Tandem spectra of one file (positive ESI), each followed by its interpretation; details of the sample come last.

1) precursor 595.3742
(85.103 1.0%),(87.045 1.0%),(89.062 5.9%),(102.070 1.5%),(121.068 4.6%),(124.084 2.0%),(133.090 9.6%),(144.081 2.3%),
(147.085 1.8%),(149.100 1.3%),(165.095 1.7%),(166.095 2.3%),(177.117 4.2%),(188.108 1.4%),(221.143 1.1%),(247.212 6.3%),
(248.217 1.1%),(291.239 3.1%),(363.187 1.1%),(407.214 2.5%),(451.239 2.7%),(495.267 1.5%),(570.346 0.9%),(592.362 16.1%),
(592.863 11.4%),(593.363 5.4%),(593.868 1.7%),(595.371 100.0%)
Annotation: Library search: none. No confident formula. By mass alone: 87.045 C4H7O2+, 85.103 C6H13+. tR 7.0 min.

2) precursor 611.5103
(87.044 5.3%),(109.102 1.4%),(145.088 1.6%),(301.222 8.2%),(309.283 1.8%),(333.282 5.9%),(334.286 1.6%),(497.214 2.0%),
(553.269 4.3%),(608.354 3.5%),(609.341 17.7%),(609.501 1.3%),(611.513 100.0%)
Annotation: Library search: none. No confident formula. By mass alone: 109.102 C8H13+, 87.044 C4H7O2+. tR 8.8 min.

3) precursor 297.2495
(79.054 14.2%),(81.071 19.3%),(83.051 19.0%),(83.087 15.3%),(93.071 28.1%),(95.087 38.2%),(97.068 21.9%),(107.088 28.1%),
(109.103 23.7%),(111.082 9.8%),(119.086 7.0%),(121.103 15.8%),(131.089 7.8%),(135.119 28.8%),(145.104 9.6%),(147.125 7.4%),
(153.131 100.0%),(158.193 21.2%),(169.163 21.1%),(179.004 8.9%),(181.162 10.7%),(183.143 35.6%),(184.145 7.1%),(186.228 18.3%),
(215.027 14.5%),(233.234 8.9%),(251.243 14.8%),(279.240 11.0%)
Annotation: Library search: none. No confident formula. Neutral losses: H2O to 279.240, CH2O2 to 251.243. By mass alone: 95.087 C7H11+, 93.071 C7H9+, 83.087 C6H11+, 81.071 C6H9+. tR 7.1 min.

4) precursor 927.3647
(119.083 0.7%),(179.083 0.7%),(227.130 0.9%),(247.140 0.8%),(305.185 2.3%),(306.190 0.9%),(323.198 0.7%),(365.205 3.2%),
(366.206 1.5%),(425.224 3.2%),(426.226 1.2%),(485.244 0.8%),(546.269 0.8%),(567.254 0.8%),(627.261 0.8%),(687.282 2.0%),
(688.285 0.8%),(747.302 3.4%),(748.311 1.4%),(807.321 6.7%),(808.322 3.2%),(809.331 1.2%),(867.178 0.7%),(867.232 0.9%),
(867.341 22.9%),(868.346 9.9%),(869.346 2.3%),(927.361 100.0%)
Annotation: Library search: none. No confident formula. Neutral losses: C2H4O2 to 867.341, C6H12O6 to 747.302. tR 5.9 min.

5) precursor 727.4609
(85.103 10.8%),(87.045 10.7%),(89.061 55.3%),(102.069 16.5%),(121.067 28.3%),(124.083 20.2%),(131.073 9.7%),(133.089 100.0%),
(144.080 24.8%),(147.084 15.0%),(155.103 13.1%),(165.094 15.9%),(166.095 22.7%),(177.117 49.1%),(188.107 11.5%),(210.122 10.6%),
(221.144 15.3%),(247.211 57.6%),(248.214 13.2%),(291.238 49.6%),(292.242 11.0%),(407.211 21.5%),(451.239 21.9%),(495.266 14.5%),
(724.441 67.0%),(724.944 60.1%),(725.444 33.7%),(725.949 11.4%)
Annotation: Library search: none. No confident formula. By mass alone: 89.061 C4H9O2+, 87.045 C4H7O2+, 85.103 C6H13+. Possible markers: 89.061 (polyethylene glycol unit). tR 6.9 min.

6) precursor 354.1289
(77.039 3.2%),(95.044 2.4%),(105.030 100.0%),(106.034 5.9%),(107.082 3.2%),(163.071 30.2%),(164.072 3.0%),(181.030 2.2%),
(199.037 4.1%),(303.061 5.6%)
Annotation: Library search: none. Candidate ion formulas, none certain: C15H20N3O7+ 0.37. tR 6.8 min.

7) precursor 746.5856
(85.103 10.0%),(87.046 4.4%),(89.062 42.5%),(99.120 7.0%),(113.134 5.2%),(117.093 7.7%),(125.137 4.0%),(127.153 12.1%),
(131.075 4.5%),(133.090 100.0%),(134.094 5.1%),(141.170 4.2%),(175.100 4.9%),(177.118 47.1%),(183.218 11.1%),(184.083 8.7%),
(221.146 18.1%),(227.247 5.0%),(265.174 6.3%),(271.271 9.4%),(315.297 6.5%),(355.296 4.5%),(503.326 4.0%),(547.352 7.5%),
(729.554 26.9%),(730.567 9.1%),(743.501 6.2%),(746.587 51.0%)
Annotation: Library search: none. No confident formula. Neutral losses: NH3 to 729.554. By mass alone: 117.093 C6H13O2+, 113.134 C8H17+. tR 7.3 min.

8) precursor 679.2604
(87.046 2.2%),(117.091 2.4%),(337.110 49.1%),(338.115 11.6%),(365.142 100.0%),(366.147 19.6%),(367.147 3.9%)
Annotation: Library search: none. Candidate ion formulas, none certain: C33H43O15+ 0.41. tR 9.0 min.

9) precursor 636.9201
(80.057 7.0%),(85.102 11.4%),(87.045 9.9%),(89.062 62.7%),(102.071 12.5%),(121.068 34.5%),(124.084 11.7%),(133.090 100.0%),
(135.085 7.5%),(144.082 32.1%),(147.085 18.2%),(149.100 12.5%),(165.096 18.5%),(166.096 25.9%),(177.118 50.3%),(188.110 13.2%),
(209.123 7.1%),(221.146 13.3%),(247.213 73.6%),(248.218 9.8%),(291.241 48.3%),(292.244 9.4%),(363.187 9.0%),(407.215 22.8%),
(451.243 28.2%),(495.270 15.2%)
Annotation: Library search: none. No confident formula. By mass alone: 87.045 C4H7O2+, 85.102 C6H13+. tR 7.0 min.

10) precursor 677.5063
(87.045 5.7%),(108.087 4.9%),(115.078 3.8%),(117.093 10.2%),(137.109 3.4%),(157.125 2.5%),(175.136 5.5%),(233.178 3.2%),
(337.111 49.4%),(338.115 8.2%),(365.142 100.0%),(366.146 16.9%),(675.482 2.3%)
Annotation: Ion formula probably C37H70N2NaO7+. A better scan would help confirm this. tR 9.0 min.

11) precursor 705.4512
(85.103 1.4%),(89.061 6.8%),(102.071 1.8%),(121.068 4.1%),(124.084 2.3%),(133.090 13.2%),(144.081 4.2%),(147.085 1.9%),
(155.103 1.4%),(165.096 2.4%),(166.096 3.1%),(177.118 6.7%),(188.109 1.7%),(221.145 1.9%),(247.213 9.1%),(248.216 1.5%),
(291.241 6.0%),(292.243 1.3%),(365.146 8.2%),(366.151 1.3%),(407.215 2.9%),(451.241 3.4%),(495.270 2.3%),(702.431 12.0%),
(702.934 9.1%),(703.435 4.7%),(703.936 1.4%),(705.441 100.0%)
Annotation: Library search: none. No confident formula. By mass alone: 89.061 C4H9O2+, 85.103 C6H13+. Possible markers: 89.061 (polyethylene glycol unit). tR 7.0 min.

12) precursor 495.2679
(133.090 9.5%),(177.117 5.5%),(283.181 3.6%),(327.075 8.8%) (C18H16O4P+),(383.141 32.4%) (C22H24O4P+),(439.204 45.1%) (C26H32O4P+ (C4H8 lost)),(440.205 19.7%),(492.351 5.6%),
(493.335 11.7%),(495.269 100.0%) (precursor)
Annotation: [M+H]+ of C30H39O4P; best candidate, uncertain: tris(4-tert-butylphenyl) phosphate, CC(C)(C)c1ccc(OP(=O)(Oc2ccc(C(C)(C)C)cc2)Oc2ccc(C(C)(C)C)cc2)cc1. tR 8.0 min.
Chance of each structure for C30H39O4P [M+H]+: tris(4-tert-butylphenyl) phosphate, CC(C)(C)c1ccc(OP(=O)(Oc2ccc(C(C)(C)C)cc2)Oc2ccc(C(C)(C)C)cc2)cc1, p=0.63; Tris(tert-butylphenyl) phosphate, CC(C)(C)c1ccccc1OP(=O)(Oc1ccccc1C(C)(C)C)Oc1ccccc1C(C)(C)C, p=0.04; tris(3-tert-butylphenyl) phosphate, CC(C)(C)c1cccc(OP(=O)(Oc2cccc(C(C)(C)C)c2)Oc2cccc(C(C)(C)C)c2)c1, p=0.03; not listed, p=0.30

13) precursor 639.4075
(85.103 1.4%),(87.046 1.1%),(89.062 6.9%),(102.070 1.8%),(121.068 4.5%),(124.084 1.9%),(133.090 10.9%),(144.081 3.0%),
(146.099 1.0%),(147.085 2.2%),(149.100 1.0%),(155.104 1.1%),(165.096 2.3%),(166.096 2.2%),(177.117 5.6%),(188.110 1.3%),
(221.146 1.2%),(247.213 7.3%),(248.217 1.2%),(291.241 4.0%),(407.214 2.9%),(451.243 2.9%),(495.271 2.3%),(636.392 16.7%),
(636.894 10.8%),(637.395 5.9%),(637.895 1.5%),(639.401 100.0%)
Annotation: Ion formula probably C33H60NaO10+. A better scan would help confirm this. tR 7.0 min.

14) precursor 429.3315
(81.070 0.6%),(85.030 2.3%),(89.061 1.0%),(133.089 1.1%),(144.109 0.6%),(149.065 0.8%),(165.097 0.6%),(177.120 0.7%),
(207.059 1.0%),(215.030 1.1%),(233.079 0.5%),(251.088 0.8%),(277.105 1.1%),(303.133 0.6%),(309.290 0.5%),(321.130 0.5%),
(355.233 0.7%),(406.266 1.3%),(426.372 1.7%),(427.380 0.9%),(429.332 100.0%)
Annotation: Ion formula probably C23H45N2O5+. This ion alone may not settle the call. tR 7.4 min.

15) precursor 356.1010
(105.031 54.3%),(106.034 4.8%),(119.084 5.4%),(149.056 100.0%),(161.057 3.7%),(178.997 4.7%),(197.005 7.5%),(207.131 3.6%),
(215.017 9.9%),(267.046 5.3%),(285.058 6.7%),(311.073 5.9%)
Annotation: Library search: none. Candidate ion formulas, none certain: C16H17F3N3OS+ 0.89. If right, neutral C16H16F3N3OS, [M+H]+. Assuming C16H17F3N3OS+: main product ions: 285.058 C14H12F3OS+, 267.046 C14H10F3S+, 149.056 C7H8F3+, 119.084 C9H11+. tR 6.1 min.

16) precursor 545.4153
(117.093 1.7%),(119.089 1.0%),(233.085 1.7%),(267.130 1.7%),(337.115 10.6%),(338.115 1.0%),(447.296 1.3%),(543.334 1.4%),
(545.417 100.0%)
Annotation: Ion formula probably C32H58NaO5+. This ion alone may not settle the call. tR 7.9 min.

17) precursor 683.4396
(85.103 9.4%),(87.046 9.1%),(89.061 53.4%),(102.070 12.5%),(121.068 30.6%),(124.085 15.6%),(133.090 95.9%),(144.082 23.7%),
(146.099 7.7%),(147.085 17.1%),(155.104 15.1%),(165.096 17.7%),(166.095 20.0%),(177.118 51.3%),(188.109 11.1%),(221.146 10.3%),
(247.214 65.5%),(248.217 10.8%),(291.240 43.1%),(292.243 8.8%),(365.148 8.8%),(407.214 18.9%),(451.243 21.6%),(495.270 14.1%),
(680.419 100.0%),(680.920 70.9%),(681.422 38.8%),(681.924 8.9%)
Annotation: Ion formula probably C35H64NaO11+. A better scan would help confirm this. tR 7.0 min.

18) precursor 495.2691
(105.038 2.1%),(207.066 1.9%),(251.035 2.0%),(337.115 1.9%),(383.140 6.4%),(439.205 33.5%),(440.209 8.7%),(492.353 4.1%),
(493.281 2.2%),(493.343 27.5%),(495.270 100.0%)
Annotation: Ion formula probably C30H40O4P+. A better scan would help confirm this. tR 8.1 min.

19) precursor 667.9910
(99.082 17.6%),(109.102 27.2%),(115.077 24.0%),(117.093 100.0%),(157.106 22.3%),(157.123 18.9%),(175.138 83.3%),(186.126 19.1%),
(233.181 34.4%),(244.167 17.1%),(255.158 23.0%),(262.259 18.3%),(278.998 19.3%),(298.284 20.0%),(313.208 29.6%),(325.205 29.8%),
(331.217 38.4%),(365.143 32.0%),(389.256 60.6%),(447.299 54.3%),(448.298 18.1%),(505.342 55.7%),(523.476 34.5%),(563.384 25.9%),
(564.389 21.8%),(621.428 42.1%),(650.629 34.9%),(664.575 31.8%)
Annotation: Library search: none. No confident formula. By mass alone: 115.077 C6H11O2+, 109.102 C8H13+, 99.082 C6H11O+. tR 8.9 min.

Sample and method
Organism or sample type: Homo sapiens
MS platform: maXis
Preparation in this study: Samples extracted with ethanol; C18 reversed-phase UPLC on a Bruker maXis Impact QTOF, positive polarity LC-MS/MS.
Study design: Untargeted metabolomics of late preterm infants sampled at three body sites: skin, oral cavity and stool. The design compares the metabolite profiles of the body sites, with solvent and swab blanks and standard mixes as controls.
Material: feces
Method: C18 RP-UPLC maXis Impact positive mode
Clinical group: healthy late preterm infant
